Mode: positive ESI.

{"Spectrum": 1, "PrecursorMz": 704.2328, "Z": "1+", "msms": [[81.0344, 7, "C5H5O+"], [85.0291, 3], [97.0294, 7, "C5H5O2+"], [99.0440, 13, "C5H7O2+"], [109.0285, 32, "C6H5O2+"], [109.1015, 2], [110.0325, 2], [119.0501, 5, "C8H7O+"], [127.0390, 40, "C6H7O3+"], [145.0286, 17, "C9H5O2+"], [146.0601, 34], [147.0461, 8], [162.0552, 41, "C9H8NO2+"], [163.0406, 2], [169.0512, 2], [174.0555, 14, "C10H8NO2+"], [175.0391, 10, "C10H7O3+"], [177.0547, 100, "C10H9O3+"], [178.0606, 11], [190.0526, 15], [192.0684, 9], [207.0653, 25, "C11H11O4+"], [208.0645, 8], [316.0879, 3], [321.1020, 9, "C9H21O12+"], [381.1180, 27, "C18H21O9+"], [382.1282, 6, "C21H20NO6+"], [575.5130, 9]]}
ID: Best ion formula, uncertain: C30H42NO18+. Class: Carboxylic acids and derivatives. It comes off at 203 s.

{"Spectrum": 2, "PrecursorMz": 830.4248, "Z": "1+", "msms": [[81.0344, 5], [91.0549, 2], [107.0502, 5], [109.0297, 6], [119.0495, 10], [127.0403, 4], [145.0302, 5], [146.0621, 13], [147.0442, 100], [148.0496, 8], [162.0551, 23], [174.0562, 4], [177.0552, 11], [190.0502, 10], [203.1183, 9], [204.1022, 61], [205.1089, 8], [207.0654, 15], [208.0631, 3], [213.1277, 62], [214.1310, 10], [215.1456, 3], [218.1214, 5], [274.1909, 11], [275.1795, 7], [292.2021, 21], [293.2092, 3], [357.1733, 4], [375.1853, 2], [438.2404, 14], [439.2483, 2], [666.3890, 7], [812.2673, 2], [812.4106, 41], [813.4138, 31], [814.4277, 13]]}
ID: Neutral losses: H2O to 812.4106. By mass alone: 107.0502 C7H7O+, 81.0344 C5H5O+. It comes off at 206 s.

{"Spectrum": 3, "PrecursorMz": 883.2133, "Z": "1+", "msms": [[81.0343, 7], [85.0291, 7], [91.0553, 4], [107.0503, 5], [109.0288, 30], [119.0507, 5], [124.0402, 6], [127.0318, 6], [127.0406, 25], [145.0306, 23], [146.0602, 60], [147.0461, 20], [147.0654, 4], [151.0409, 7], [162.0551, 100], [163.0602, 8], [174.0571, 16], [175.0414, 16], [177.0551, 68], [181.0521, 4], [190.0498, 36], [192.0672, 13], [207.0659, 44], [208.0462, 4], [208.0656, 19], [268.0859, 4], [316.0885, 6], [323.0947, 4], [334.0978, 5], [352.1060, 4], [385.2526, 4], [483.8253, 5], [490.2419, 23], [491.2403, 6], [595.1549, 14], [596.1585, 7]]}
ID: By mass alone: 124.0402 C6H6NO2+, 107.0503 C7H7O+, 85.0291 C4H5O2+, 81.0343 C5H5O+. It comes off at 208 s.

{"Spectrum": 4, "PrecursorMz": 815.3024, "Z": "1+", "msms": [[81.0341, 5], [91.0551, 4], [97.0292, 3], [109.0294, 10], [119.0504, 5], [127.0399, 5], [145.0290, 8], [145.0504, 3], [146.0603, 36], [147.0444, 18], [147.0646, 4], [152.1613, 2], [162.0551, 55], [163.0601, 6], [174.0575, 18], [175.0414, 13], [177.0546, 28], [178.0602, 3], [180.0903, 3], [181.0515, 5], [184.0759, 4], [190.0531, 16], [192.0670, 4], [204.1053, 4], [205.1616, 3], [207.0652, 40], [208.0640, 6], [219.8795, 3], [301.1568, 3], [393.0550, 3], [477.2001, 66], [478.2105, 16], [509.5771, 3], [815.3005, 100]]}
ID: By mass alone: 109.0294 C6H5O2+, 97.0292 C5H5O2+, 91.0551 C7H7+, 81.0341 C5H5O+. It comes off at 209 s.

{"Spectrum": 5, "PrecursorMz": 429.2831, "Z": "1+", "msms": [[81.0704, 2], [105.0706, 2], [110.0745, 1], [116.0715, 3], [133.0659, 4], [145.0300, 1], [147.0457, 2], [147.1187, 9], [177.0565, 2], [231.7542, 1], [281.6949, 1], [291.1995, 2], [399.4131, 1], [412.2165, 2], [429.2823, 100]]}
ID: Ion formula C21H42NaO7+; adduct and structure open. This ion alone may not settle the call. It comes off at 210 s.

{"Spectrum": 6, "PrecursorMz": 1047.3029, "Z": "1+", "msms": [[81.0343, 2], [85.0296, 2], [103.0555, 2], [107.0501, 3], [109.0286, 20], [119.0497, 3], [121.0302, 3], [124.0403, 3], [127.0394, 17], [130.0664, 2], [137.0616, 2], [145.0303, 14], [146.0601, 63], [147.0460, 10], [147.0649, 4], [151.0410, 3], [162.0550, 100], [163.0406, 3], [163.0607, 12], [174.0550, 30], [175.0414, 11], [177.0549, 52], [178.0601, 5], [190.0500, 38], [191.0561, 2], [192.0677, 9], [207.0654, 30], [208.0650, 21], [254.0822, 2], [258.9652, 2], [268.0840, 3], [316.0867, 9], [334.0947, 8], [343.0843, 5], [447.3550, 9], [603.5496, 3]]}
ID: Best ion formula, uncertain: C46H56NaO26+. This ion alone may not settle the call. Some main peaks are unassigned, so the spectrum may be mixed. It comes off at 211 s.

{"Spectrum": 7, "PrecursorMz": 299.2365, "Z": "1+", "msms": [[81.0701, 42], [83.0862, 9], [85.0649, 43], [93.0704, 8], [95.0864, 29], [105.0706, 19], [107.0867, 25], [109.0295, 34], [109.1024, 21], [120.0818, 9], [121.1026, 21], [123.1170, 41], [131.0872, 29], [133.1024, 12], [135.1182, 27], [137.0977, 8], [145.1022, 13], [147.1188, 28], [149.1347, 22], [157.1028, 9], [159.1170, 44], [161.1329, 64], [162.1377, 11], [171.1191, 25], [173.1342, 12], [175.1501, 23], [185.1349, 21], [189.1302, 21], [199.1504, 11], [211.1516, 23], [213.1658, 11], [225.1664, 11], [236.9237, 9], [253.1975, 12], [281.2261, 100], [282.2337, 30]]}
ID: Candidate ion formulas, none certain: C21H31O+, score 0.93. Assuming C21H31O+: main product ions: 281.2261 C21H29+, 161.1329 C12H17+, 159.1170 C12H15+, 145.1022 C11H13+, 133.1024 C10H13+, 123.1170 C9H15+, 107.0867 C8H11+, 105.0706 C8H9+, 95.0864 C7H11+, 93.0704 C7H9+, 85.0649 C5H9O+, 83.0862 C6H11+, 81.0701 C6H9+. Neutral losses: H2O to 281.2261. It comes off at 214 s.

{"Spectrum": 8, "PrecursorMz": 833.3004, "Z": "1+", "msms": [[81.0340, 7, "C5H5O+"], [81.0707, 20, "C6H9+"], [85.0291, 7, "C4H5O2+"], [93.0708, 6, "C7H9+"], [95.0866, 24, "C7H11+"], [97.0289, 6, "C5H5O2+"], [109.0295, 17, "C6H5O2+"], [119.0502, 7, "C8H7O+"], [127.0401, 10, "C6H7O3+"], [131.0500, 6, "C9H7O+"], [145.0295, 6, "C9H5O2+"], [146.0620, 33], [147.0441, 47, "C9H7O2+"], [148.0501, 5], [162.0552, 51], [174.0569, 9], [175.0372, 100, "C8H8NaO3+"], [176.0424, 7], [177.0546, 40, "C10H9O3+"], [190.0529, 29], [204.1051, 12], [207.0687, 34], [208.0642, 7], [213.1306, 6], [215.1466, 8], [245.2870, 6], [268.0864, 8], [290.9585, 5, "C6H4NaO12+"], [292.1613, 6], [313.2775, 6], [403.7955, 5], [453.1579, 6], [489.7673, 6], [575.5040, 60], [814.4454, 6], [833.2986, 52, "C42H50NaO16+ precursor"]]}
ID: Likely formula C42H50O16 ([M+Na]+, ion C42H50NaO16+). This scan alone may not settle the call. It comes off at 219 s.
Structure candidates for C42H50O16 [M+Na]+, most likely first: 0.14 COc1cc(C(O)C(CO)Oc2c(OC)cc(C3OCC4C(c5cc(OC)c(OC(CO)C(O)c6ccc(O)c(OC)c6)c(OC)c5)OCC34)cc2OC)ccc1O; 0.03 COc1cc(C(O)C(CO)Oc2ccc(C(O)C(CO)Oc3c(OC)cc(C4OCC5C(c6cc(OC)c(O)c(OC)c6)OCC45)cc3OC)cc2OC)ccc1O; 0.03 COc1cc(C(O)C(CO)Oc2c(OC)cc(C(O)C(CO)Oc3c(OC)cc(C4Oc5c(OC)cc(C=CCO)cc5C4CO)cc3OC)cc2OC)ccc1O; 0.03 COc1cc(C(O)C(CO)Oc2c(OC)cc(C3OCC4C(c5cc(OC)c(OC(CO)C(O)c6cccc(O)c6OC)c(OC)c5)OCC34)cc2OC)ccc1O; 0.77 not listed

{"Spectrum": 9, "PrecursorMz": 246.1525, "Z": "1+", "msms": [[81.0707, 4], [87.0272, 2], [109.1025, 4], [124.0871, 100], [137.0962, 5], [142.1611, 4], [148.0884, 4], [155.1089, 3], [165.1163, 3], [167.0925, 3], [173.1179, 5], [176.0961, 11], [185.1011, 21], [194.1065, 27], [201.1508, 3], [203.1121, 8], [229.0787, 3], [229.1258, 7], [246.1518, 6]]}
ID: Ion formula C12H24NO2S+; adduct and structure open. This scan alone may not settle the call. It comes off at 225 s.

{"Spectrum": 10, "PrecursorMz": 615.2332, "Z": "1+", "msms": [[117.0336, 4, "C8H5O+"], [145.0285, 31, "C9H5O2+"], [146.0336, 3], [177.0336, 4], [177.0548, 100, "C10H9O3+"], [178.0583, 11], [201.0544, 4, "C12H9O3+"], [256.0643, 2], [298.1115, 2], [323.0963, 3], [422.1597, 4, "C24H24NO6+"], [439.1864, 20, "C24H27N2O6+"], [440.1898, 7]]}
ID: Best ion formula, uncertain: C34H35N2O9+. It comes off at 228 s.

{"Spectrum": 11, "PrecursorMz": 444.3329, "Z": "1+", "msms": [[86.0966, 100, "C5H12N+"], [87.1007, 7], [95.0865, 2], [109.1021, 2], [117.0348, 2], [132.1020, 61, "C6H14NO2+"], [133.1067, 5], [145.0285, 28, "C9H5O2+"], [177.0548, 71, "C10H9O3+"], [178.0608, 6], [251.0944, 3], [277.2198, 8], [426.3268, 2]]}
ID: Best ion formula, uncertain: C24H46NO6+. Class: Carboxylic acids and derivatives. It comes off at 229 s.

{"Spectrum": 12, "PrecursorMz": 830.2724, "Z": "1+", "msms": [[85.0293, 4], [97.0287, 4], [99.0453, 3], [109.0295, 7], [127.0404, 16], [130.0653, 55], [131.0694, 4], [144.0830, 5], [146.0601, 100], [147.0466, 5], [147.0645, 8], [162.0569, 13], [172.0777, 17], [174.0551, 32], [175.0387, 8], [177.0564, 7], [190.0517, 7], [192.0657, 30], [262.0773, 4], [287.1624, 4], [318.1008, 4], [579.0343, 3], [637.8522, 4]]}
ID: By mass alone: 130.0653 C9H8N+, 109.0295 C6H5O2+. Commonly read as 130.0653 (indole methylene), though other structures fit. It comes off at 229 s.

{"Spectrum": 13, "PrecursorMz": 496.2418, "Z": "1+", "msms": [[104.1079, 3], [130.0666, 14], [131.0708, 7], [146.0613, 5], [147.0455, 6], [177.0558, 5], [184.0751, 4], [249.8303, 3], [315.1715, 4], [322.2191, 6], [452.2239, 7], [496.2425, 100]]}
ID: By mass alone: 131.0708 C6H11O3+, 104.1079 C5H14NO+. Commonly read as 104.1079 (choline), though other structures fit. It comes off at 231 s.

{"Spectrum": 14, "PrecursorMz": 613.2198, "Z": "1+", "msms": [[117.0336, 5, "C8H5O+"], [145.0285, 38, "C9H5O2+"], [146.0338, 3], [177.0332, 3], [177.0548, 100, "C10H9O3+"], [178.0581, 10], [378.0975, 12, "C21H16NO6+"], [379.1037, 2], [420.1443, 15, "C24H22NO6+"], [421.1479, 5], [437.1711, 32, "C24H25N2O6+"], [438.1742, 9], [463.1588, 4]]}
ID: Best ion formula, uncertain: C34H33N2O9+. It comes off at 241 s.

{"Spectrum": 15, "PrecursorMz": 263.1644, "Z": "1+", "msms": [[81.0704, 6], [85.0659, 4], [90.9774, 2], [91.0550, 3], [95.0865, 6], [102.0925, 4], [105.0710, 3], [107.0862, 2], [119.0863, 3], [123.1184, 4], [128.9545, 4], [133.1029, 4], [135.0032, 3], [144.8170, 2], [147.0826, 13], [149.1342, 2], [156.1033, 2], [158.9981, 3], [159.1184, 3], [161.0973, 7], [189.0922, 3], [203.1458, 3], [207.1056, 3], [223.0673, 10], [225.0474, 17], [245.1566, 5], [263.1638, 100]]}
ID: Ion formula C16H23O3+; adduct and structure open. It comes off at 243 s.

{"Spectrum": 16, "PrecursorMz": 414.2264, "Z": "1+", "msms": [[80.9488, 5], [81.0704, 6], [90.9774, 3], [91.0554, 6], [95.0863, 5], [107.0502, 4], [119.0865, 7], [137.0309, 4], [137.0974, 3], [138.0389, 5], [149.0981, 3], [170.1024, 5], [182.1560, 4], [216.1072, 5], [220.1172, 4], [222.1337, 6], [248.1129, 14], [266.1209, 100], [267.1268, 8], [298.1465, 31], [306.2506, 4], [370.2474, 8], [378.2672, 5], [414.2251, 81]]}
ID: Best ion formula, uncertain: C22H33NNaO5+. This scan alone may not settle the call. Some main peaks are unassigned, so the spectrum may be mixed. It comes off at 243 s.

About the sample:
Organism: Zea mays
Acquired on: Q-Exactive
Preparation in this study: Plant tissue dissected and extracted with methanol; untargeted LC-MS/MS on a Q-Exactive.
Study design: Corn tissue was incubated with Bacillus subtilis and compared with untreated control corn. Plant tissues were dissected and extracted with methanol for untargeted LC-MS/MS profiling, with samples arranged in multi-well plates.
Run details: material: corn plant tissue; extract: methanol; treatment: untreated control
Title: Corn-Bacillus Interaction V
Tags: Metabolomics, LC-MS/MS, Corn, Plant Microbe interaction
